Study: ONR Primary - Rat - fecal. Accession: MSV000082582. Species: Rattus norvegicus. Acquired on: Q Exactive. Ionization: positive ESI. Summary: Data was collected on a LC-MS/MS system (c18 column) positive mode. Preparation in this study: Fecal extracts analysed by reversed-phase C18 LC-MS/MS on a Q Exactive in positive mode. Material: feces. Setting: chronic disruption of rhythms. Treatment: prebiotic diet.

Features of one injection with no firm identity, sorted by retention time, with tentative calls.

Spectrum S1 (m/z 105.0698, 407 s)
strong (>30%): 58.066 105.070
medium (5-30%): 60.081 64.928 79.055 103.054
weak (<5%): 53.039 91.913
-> Ion formula C8H9+; adduct and structure open.

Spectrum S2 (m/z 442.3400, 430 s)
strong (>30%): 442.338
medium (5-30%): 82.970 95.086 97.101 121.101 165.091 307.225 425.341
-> By mass alone: 121.101 C9H13+, 97.101 C7H13+, 95.086 C7H11+. Formula: undetermined. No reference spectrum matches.

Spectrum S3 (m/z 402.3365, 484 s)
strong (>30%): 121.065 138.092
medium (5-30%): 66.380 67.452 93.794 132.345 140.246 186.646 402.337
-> Likely formula C26H43NO2 ([M+H]+, ion C26H44NO2+). Class: Phenols. Confidence 0.94.
Assigned peaks: 121.065 = C8H9O+; 138.092 = C8H12NO+; 402.337 = C26H44NO2+ precursor

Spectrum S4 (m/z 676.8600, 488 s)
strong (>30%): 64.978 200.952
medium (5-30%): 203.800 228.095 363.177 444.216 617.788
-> Reads as inorganic or metal-containing ion. Confidence 0.65.

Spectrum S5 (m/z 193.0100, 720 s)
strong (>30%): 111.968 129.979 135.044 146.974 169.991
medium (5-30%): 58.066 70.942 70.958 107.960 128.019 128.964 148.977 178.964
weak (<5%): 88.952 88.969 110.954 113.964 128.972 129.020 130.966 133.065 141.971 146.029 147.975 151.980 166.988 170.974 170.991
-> Reads as inorganic or metal-containing ion. Confidence 0.80.
